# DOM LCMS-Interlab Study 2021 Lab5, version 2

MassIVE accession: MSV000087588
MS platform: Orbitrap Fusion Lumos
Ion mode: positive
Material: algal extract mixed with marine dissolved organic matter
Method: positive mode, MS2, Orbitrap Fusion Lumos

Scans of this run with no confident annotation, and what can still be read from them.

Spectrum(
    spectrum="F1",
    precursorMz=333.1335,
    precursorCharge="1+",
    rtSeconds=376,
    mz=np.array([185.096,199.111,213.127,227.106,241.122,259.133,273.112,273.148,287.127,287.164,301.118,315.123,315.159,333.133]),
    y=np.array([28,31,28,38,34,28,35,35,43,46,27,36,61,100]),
    label=["C13H13O+","C14H15O+","C15H17O+","C15H15O2+","C16H17O2+ (C2H4O4 lost)","C16H19O3+ (C2H2O3 lost)","C16H17O4+ (C2H4O2 lost)","","C17H19O4+ (CH2O2 lost)","","","C18H19O5+ (H2O lost)","","precursor"]
)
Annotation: Ion formula C18H21O6+; adduct and structure open. (p = 1.00)

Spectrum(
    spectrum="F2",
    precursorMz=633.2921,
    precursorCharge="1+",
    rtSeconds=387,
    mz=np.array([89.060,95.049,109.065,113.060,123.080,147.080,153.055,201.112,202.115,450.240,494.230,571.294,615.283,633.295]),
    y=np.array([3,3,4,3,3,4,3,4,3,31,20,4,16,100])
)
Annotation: By mass alone: 153.055 C8H9O3+, 123.080 C8H11O+, 113.060 C6H9O2+, 109.065 C7H9O+, 95.049 C6H7O+, 89.060 C4H9O2+.

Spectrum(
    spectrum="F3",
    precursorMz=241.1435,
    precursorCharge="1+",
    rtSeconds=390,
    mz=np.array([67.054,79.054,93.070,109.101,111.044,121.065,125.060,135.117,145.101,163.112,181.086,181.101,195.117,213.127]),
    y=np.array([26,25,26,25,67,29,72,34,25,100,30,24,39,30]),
    label=["C5H7+","C6H7+","C7H9+","C8H13+","C6H7O2+","C8H9O+","C7H9O2+","C10H15+","C11H13+ (C2H8O4 lost)","C11H15O+ (C2H6O3 lost)","C10H13O3+ (C3H8O lost)","","",""]
)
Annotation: Likely formula C13H20O4 ([M+H]+, ion C13H21O4+). (p = 0.84)

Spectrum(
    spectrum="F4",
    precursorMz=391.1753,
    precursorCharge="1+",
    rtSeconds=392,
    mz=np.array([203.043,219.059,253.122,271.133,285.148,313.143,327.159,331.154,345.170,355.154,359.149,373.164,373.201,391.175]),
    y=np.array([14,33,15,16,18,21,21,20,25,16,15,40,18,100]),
    label=["","","C17H17O2+","C17H19O3+","C18H21O3+","C19H21O4+ (C2H6O3 lost)","C20H23O4+ (CH2O2 + H2O lost)","C19H23O5+ (C2H4O2 lost)","C20H25O5+ (CH2O2 lost)","C21H23O5+ (2 H2O lost)","","C21H25O6+ (H2O lost)","","precursor"]
)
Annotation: Likely formula C21H26O7 ([M+H]+, ion C21H27O7+). (p = 0.84)

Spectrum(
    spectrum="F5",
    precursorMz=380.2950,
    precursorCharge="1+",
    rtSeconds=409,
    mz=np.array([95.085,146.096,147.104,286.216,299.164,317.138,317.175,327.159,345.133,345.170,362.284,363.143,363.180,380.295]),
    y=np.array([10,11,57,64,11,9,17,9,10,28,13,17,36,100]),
    label=["C7H11+","C10H12N+","C10H13N+•","C19H28NO+ (C7H10 lost)","","","","","","","C26H36N+ (H2O lost)","","","precursor"]
)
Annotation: Best ion formula, uncertain: C26H38NO+. (p = 0.79)

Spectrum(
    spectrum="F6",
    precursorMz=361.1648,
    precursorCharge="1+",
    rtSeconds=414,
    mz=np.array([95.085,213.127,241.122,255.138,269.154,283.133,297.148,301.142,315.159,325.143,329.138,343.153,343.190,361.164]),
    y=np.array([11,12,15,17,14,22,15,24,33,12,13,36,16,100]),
    label=["C7H11+","C15H17O+","C16H17O2+","C17H19O2+","C18H21O2+ (C2H4O4 lost)","C18H19O3+ (C2H6O3 lost)","C19H21O3+ (CH2O2 + H2O lost)","C18H21O4+ (C2H4O2 lost)","C19H23O4+ (CH2O2 lost)","C20H21O4+ (2 H2O lost)","C19H21O5+ (CH4O lost)","C20H23O5+ (H2O lost)","","precursor"]
)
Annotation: Likely formula C20H24O6 ([M+H]+, ion C20H25O6+). This scan alone may not settle the call. (p = 0.78)

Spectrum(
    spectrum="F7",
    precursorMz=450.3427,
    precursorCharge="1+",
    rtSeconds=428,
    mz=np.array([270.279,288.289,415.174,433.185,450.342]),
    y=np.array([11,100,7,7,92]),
    label=["C17H36NO+","C17H38NO2+","","","precursor"]
)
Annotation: Likely formula C23H47NO7 ([M+H]+, ion C23H48NO7+). (p = 0.76)

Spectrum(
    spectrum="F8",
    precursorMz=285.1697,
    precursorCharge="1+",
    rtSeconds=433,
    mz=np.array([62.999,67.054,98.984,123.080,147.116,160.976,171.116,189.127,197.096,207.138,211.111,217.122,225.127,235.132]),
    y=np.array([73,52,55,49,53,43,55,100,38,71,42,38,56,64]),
    label=["","C5H7+","","C8H11O+","C11H15+","","C13H15+","C13H17O+ (C2H8O4 lost)","C14H13O+ (CH12O4 lost)","C13H19O2+ (C2H6O3 lost)","","C14H17O2+ (CH8O3 lost)","","C14H19O3+ (CH6O2 lost)"]
)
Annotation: Likely formula C15H24O5 ([M+H]+, ion C15H25O5+). (p = 0.87)

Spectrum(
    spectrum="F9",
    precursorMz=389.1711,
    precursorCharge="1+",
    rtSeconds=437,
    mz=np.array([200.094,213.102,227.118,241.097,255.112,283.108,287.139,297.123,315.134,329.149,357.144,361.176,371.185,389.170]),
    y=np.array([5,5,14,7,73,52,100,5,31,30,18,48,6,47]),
    label=["","C13H13N2O+","C14H15N2O+","C14H13N2O2+","C15H15N2O2+","C16H15N2O3+","C16H19N2O3+","C17H17N2O3+ (C3H8O3 lost)","C17H19N2O4+ (C3H6O2 lost)","C18H21N2O4+ (C2H4O2 lost)","C19H21N2O5+ (CH4O lost)","C19H25N2O5+ (CO lost)","","precursor"]
)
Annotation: Likely formula C20H24N2O6 ([M+H]+, ion C20H25N2O6+). (p = 0.90)

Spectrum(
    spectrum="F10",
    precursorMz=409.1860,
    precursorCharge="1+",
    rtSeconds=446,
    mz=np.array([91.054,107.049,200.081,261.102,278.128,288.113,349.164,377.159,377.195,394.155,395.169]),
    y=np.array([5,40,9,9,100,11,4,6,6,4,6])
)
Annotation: Ion formula C21H29O8+; adduct and structure open. This scan alone may not settle the call.

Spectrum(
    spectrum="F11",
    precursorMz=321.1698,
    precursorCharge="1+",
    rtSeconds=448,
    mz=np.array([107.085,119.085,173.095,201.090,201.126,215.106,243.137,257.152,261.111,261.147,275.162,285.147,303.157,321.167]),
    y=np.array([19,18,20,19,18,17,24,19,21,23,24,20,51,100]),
    label=["C8H11+","C9H11+","C12H13O+","C13H13O2+","C14H17O+","C14H15O2+","C16H19O2+ (C2H6O3 lost)","","","","","","","precursor"]
)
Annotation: Likely formula C18H24O5 ([M+H]+, ion C18H25O5+). (p = 0.85)

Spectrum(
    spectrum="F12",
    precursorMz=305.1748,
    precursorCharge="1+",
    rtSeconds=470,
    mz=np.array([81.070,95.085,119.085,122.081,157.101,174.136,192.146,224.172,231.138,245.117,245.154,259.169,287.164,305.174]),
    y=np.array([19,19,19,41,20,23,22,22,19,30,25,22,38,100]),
    label=["C6H9+","C7H11+","C9H11+","","C12H13+","","","","C15H19O2+ (C3H6O2 lost)","C15H17O3+ (C3H8O lost)","C16H21O2+ (C2H4O2 lost)","C17H23O2+ (CH2O2 lost)","C18H23O3+ (H2O lost)","precursor"]
)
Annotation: Ion formula C18H25O4+; adduct and structure open. (p = 1.00)

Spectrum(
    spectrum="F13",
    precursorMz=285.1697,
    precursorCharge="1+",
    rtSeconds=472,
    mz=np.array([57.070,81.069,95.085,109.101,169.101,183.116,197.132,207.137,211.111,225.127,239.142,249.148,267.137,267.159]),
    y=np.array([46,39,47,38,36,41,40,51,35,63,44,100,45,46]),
    label=["C4H9+","C6H9+","C7H11+","C8H13+","C13H13+","C14H15+","","C13H19O2+ (C2H6O3 lost)","","","","C15H21O3+ (2 H2O lost)","","C15H23O4+ (H2O lost)"]
)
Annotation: Likely formula C15H24O5 ([M+H]+, ion C15H25O5+). (p = 0.78).
Possible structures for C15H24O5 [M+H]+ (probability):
Dihydroartemisinin, CC1CCC2C(C)C(O)OC3OC4(C)CCC1C32OO4 (0.14)
CC1CCC2C(C)C(O)OC3OCC4(C)CC1C32OO4 (0.05)
other (0.81)

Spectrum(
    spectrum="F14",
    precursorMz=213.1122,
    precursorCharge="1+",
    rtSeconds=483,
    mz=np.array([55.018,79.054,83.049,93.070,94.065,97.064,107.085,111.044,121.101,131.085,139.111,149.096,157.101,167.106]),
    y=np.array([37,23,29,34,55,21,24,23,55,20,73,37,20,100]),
    label=["C3H3O+","C6H7+","C5H7O+","C7H9+","","C6H9O+","C8H11+","C6H7O2+","C9H13+ (C2H4O4 lost)","C10H11+ (CH6O4 lost)","C9H15O+ (C2H2O3 lost)","C10H13O+ (CH2O2 + H2O lost)","","C10H15O2+ (CH2O2 lost)"]
)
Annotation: Likely formula C11H16O4 ([M+H]+, ion C11H17O4+). (p = 0.89)

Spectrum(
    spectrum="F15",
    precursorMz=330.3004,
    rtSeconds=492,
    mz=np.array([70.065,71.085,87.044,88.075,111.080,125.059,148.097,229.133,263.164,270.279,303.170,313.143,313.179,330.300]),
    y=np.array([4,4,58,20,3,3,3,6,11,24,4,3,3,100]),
    label=["C4H8N+","C5H11+","C4H7O2+","C4H10NO+","C7H11O+","C7H9O2+","C6H14NO3+","","","C17H36NO+ (C2H4O2 lost)","","","","precursor"]
)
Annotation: Likely formula C19H39NO3 ([M+H]+, ion C19H40NO3+). (p = 0.74)

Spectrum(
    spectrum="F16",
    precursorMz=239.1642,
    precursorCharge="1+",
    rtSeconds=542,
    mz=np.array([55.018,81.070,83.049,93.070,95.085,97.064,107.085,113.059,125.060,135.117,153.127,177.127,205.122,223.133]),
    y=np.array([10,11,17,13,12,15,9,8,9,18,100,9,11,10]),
    label=["C3H3O+","C6H9+","C5H7O+","C7H9+","C7H11+","C6H9O+","C8H11+","C6H9O2+","C7H9O2+","C10H15+","C10H17O+ (C4H6O2 lost)","C12H17O+ (C2H6O2 lost)","C13H17O2+ (CH6O lost)","C13H19O3+ (CH4 lost)"]
)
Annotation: Likely formula C14H22O3 ([M+H]+, ion C14H23O3+). (p = 0.72)

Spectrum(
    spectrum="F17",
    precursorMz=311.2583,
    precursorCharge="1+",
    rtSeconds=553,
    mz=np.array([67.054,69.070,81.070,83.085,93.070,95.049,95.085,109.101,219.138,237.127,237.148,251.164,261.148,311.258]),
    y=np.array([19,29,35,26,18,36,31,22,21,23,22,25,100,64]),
    label=["C5H7+","C5H9+","C6H9+","C6H11+","C7H9+","C6H7O+","C7H11+","C8H13+","","","","","","precursor"]
)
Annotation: Ion formula C19H35O3+; adduct and structure open. (p = 0.92)

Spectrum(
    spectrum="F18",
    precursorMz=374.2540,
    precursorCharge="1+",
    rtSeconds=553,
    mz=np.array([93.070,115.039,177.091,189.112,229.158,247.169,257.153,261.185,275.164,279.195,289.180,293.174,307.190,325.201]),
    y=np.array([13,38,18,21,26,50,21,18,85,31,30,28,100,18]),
    label=["C7H9+","C5H7O3+","C11H13O2+","C9H17O4+","C16H21O+","C16H23O2+","C17H21O2+","C17H25O2+","C17H23O3+ (C2H13NO3 lost)","C17H27O3+ (C2H9NO3 lost)","C18H25O3+ (CH11NO3 lost)","C17H25O4+ (C2H11NO2 lost)","C18H27O4+ (CH9NO2 lost)","C18H29O5+ (CH7NO lost)"]
)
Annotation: Tentatively dimethyl 6,12-dioxoheptadecanedioate, COC(=O)CCCCC(=O)CCCCCC(=O)CCCCC(=O)OC or a related isomer (C19H32O6, [M+NH4]+). Likely class: Fatty Acyls. (p = 0.51)

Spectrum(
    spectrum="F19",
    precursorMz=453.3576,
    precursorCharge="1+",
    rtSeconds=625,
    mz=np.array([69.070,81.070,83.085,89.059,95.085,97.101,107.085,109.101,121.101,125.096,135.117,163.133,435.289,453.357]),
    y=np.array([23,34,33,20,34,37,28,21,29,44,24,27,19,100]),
    label=["C5H9+","C6H9+","C6H11+","","C7H11+","C7H13+","C8H11+","C8H13+","C9H13+","C8H13O+","C10H15+","C8H19O3+","","precursor"]
)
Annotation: Likely formula C27H48O5 ([M+H]+, ion C27H49O5+). (p = 0.77)

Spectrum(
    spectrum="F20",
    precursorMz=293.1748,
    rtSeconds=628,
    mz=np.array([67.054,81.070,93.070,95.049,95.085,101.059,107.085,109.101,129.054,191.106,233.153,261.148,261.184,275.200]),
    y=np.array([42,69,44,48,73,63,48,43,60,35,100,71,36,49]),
    label=["C5H7+","C6H9+","C7H9+","C6H7O+","C7H11+","C5H9O2+","C8H11+","C8H13+","C6H9O3+","C12H15O2+","C15H21O2+ (C2H4O2 lost)","C16H21O3+ (CH4O lost)","",""]
)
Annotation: Ion formula C17H25O4+; adduct and structure open. This scan alone may not settle the call. (p = 0.96)

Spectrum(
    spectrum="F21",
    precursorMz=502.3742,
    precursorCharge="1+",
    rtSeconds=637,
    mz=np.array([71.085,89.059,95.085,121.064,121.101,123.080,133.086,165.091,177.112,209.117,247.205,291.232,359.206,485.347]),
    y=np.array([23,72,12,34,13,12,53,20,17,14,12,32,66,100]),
    label=["C5H11+","","C7H11+","C8H9O+","C9H13+","C8H11O+","","C10H13O2+","","C12H17O3+","C17H27O+","","C18H31O7+","C27H49O7+ (NH3 lost)"]
)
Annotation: Tentatively CCCCCCCCCc1ccc(OCCOCCOCCOCCOCCOCCO)cc1 or a related isomer (C27H48O7, [M+NH4]+). Likely class: Benzene and substituted derivatives. (p = 0.51).
Possible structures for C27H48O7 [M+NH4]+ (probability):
CCCCCCC(C)(C)c1ccc(OCCOCCOCCOCCOCCOCCO)cc1 (0.21)
CCCCCCCCCc1ccc(OCCOCCOCCOCCOCCOCCO)cc1 (0.14)
other (0.65)

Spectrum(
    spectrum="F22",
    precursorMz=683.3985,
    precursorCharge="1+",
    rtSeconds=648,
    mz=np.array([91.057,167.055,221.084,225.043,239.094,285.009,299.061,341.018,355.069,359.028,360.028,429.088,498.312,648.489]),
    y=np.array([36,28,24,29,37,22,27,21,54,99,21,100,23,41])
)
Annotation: Likely siloxane background ion. (p = 0.95)

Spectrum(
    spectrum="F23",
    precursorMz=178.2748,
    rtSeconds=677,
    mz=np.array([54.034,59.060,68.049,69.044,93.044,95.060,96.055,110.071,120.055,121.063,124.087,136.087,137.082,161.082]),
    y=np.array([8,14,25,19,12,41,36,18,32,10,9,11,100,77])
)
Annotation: No annotation.

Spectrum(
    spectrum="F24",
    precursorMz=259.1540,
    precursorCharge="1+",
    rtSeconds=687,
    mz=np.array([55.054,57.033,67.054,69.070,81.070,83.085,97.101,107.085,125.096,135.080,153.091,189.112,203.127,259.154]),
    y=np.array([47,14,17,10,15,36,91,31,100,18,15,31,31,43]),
    label=["C4H7+","C3H5O+","C5H7+","C5H9+","C6H9+","C6H11+","C7H13+","C8H11+","C8H13O+","C9H11O+","C9H13O2+","C9H17O4+ (C4H6O lost)","C10H19O4+ (C3H4O lost)","precursor"]
)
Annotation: Likely formula C13H22O5 ([M+H]+, ion C13H23O5+). (p = 0.86).
Possible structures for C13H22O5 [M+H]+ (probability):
COC(=O)CCCCCCCC(=O)OCC1CO1 (in silico) (0.05)
9-[(3-methyloxiran-2-yl)methoxy]-9-oxononanoic acid, CC1OC1COC(=O)CCCCCCCC(=O)O (0.04)
10-(oxiran-2-ylmethoxy)-10-oxodecanoic acid, O=C(O)CCCCCCCCC(=O)OCC1CO1 (0.03)
other (0.88)

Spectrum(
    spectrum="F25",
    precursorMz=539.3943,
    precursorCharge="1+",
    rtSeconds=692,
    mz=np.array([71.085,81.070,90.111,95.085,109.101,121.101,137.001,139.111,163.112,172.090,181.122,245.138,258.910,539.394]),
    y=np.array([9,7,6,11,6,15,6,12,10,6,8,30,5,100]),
    label=["C5H11+","C6H9+","","C7H11+","C8H13+","C9H13+","","C9H15O+","C11H15O+","","C11H17O2+","C12H21O5+","","precursor"]
)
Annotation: Best ion formula, uncertain: C31H55O7+. (p = 0.51)

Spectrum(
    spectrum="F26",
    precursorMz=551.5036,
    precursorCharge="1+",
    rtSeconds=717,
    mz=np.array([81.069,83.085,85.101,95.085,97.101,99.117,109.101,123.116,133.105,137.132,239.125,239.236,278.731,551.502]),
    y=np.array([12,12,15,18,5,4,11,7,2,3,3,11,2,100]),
    label=["C6H9+","C6H11+","C6H13+","C7H11+","C7H13+","C7H15+","C8H13+","C9H15+","","C10H17+","","C16H31O+","","precursor"]
)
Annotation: Best ion formula, uncertain: C35H67O4+. (p = 0.70)

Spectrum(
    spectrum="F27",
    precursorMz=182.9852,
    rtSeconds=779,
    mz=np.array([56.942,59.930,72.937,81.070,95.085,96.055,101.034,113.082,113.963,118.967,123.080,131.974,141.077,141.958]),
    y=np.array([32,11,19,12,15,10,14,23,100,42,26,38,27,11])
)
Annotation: Unknown.

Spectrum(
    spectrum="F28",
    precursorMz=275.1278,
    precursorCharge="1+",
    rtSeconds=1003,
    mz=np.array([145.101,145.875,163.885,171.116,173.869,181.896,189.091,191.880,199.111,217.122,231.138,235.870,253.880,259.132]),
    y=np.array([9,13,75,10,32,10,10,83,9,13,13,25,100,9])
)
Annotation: Losses from the precursor: CO2 to 231.138. By mass alone: 171.116 C13H15+, 145.101 C11H13+.
